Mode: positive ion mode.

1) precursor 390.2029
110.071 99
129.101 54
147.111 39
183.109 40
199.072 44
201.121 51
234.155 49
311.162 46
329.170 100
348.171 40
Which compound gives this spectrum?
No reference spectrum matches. No formula scored well. Small ions: 147.111 C6H15N2O2+, 110.071 C5H8N3+. tR 0.8 min.

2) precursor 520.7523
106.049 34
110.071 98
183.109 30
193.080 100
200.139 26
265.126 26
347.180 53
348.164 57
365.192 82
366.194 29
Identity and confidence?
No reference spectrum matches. No formula scored well. Small ions: 106.049 C3H8NO3+. tR 2.2 min.

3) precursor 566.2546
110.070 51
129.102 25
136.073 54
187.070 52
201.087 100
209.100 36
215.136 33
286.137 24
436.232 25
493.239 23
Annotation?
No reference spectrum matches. No formula scored well. Small ions: 129.102 C6H13N2O+, 110.070 C5H8N3+. tR 2.2 min.

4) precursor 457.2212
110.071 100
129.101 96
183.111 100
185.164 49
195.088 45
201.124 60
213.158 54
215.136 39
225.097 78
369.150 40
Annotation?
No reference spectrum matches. No formula scored well. tR 2.3 min.

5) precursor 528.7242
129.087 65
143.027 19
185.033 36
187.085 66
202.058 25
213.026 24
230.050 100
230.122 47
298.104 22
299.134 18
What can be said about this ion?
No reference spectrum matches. No formula scored well. tR 2.4 min.

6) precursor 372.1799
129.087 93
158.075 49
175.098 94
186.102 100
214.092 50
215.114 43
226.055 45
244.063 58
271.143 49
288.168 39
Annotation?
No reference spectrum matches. No formula scored well. tR 2.4 min.

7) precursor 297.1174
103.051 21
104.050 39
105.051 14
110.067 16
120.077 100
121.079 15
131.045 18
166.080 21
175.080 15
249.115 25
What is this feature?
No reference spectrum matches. No formula scored well. Mass differences fit CH4S to 249.115. Small ions: 104.050 C7H6N+. tR 2.5 min.

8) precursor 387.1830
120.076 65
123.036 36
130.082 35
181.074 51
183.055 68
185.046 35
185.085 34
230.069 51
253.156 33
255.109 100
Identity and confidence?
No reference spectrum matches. No formula scored well. tR 2.6 min.

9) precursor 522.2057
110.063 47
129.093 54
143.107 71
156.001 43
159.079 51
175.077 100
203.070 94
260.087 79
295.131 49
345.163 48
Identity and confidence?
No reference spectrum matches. No formula scored well. tR 2.7 min.

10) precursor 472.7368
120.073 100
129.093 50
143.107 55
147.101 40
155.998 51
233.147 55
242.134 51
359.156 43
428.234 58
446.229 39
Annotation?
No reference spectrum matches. No formula scored well. Small ions: 147.101 C7H15O3+, 143.107 C8H15O2+. tR 2.7 min.

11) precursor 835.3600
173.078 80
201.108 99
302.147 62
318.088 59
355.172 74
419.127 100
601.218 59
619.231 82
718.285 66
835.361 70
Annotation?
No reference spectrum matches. No formula scored well. tR 2.7 min.

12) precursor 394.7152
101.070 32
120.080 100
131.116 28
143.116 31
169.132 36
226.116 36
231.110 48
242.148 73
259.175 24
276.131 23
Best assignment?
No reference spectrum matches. No formula scored well. Small ions: 120.080 C8H10N+, 101.070 C4H9N2O+. tR 2.8 min.

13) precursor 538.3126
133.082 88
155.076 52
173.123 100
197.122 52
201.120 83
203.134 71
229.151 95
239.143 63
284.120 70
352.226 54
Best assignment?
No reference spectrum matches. No formula scored well. tR 2.9 min.

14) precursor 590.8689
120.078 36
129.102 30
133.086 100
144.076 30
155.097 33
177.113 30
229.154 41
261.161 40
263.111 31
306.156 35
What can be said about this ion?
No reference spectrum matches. No formula scored well. Small ions: 133.086 C6H13O3+. tR 2.9 min.

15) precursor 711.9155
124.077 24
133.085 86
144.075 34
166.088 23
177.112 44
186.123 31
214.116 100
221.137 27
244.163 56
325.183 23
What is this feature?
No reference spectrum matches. No formula scored well. tR 2.9 min.

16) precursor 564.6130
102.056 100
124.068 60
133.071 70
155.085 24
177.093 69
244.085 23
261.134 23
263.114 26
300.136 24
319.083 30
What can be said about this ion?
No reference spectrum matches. No formula scored well. Small ions: 155.085 C12H11+. tR 3.0 min.

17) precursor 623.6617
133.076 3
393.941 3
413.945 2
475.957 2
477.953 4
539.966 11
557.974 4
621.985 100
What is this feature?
Reads as inorganic or metal-containing ion. tR 3.0 min.

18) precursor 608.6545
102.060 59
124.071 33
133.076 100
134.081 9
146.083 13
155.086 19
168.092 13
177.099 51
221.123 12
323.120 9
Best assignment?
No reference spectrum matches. No formula scored well. tR 3.0 min.

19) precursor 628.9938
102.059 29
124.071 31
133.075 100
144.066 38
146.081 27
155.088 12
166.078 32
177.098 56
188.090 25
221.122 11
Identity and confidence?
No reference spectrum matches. No formula scored well. Small ions: 146.081 C6H12NO3+, 133.075 C8H9N2+. tR 3.1 min.

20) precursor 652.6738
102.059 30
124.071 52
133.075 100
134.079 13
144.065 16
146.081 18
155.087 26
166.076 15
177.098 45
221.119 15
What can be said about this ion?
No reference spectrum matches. No formula scored well. Small ions: 146.081 C6H12NO3+, 144.065 C6H10NO3+, 133.075 C8H9N2+. tR 3.1 min.

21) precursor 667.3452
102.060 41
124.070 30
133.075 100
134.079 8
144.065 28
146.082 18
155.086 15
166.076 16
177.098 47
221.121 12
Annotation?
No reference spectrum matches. No formula scored well. Small ions: 155.086 C12H11+, 144.065 C6H10NO3+, 133.075 C8H9N2+. tR 3.1 min.

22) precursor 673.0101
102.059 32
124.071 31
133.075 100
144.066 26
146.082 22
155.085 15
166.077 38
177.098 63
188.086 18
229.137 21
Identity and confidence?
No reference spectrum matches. No formula scored well. Small ions: 155.085 C12H11+, 144.066 C6H10NO3+, 133.075 C8H9N2+. tR 3.1 min.

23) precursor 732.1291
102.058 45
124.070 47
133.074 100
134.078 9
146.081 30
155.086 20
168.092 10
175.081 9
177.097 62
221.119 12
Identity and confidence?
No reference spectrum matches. No formula scored well. Small ions: 155.086 C12H11+, 146.081 C6H12NO3+. tR 3.3 min.

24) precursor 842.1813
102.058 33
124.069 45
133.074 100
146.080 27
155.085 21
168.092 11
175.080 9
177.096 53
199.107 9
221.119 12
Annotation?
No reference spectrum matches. No formula scored well. Small ions: 155.085 C12H11+, 146.080 C6H12NO3+. tR 3.3 min.

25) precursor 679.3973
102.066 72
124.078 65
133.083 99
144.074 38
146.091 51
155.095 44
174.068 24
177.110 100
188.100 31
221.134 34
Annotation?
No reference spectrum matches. No formula scored well. Small ions: 146.091 C5H12N3O2+. tR 3.6 min.

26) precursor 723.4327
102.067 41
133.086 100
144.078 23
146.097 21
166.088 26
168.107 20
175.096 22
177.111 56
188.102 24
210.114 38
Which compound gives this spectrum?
Tentative composition C32H67O17+. A better scan would help confirm this. Some main peaks are unassigned, so the spectrum may be mixed. tR 3.7 min.

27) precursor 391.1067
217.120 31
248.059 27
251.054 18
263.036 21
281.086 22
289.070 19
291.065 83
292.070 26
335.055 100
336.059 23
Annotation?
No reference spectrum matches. Candidate ion formulas, none certain: C17H19N4O5S+ (score 0.16, explains 87%). tR 5.1 min.

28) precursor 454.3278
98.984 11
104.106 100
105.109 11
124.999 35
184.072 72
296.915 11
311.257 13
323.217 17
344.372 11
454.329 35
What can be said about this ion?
C22H49NO6P+; most likely C22H48NO6P as [M+H]+. No structure assigned. Likely class: Glycerophospholipids. tR 5.2 min.
Annotated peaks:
- 98.984 = H4O4P+
- 104.106 = C5H14NO+
- 124.999 = C2H6O4P+
- 184.072 = C5H15NO4P+
- 311.257 = C19H35O3+
- 454.329 = C22H49NO6P+ precursor

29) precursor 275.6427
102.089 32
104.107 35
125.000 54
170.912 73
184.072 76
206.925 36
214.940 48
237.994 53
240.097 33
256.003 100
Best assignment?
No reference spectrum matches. No formula scored well. tR 5.3 min.

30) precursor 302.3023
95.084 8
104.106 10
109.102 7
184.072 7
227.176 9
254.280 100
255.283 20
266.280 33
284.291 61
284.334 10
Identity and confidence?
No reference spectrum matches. No formula scored well. Mass differences fit H2O to 284.291, 2 H2O to 266.280. tR 5.6 min.

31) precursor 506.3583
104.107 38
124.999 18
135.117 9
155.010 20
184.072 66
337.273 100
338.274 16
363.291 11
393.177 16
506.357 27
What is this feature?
Tentatively the lipid LPE O-21:2 (C26H52NO6P, [M+H]+). tR 5.8 min.
Annotated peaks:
- 104.107 = C5H14NO+
- 124.999 = C2H6O4P+
- 135.117 = C10H15+
- 155.010 = C3H8O5P+
- 184.072 = C5H15NO4P+
- 337.273 = C21H37O3+
- 506.357 = C26H53NO6P+ precursor

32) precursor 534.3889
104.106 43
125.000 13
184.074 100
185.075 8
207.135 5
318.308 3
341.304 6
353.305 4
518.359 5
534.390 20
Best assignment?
C28H57NO6P+; most likely C28H56NO6P as [M+H]+. No structure assigned. Likely class: Glycerophospholipids. tR 6.6 min.
Annotated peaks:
- 104.106 = C5H14NO+
- 184.074 = C5H15NO4P+
- 341.304 = C21H41O3+
- 353.305 = C22H41O3+
- 518.359 = C27H53NO6P+ (CH4 lost)
- 534.390 = C28H57NO6P+ precursor

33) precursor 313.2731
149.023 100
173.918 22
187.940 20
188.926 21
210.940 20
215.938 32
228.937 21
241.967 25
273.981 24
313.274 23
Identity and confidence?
Tentative composition C19H37O3+. Some main peaks are unassigned, so the spectrum may be mixed. tR 6.7 min.

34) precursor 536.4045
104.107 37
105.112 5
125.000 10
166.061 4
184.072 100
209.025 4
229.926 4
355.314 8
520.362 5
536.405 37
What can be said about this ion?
Tentatively the lipid LPC O-20:1 (C28H58NO6P, [M+H]+). A better scan would help confirm this. tR 7.2 min.
Annotated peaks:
- 104.107 = C5H14NO+
- 166.061 = C5H13NO3P+
- 184.072 = C5H15NO4P+
- 536.405 = C28H59NO6P+ precursor

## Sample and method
Sample origin: Homo sapiens
Acquired on: maXis
Run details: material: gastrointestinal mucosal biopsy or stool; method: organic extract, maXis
Project: Human dataset
Repository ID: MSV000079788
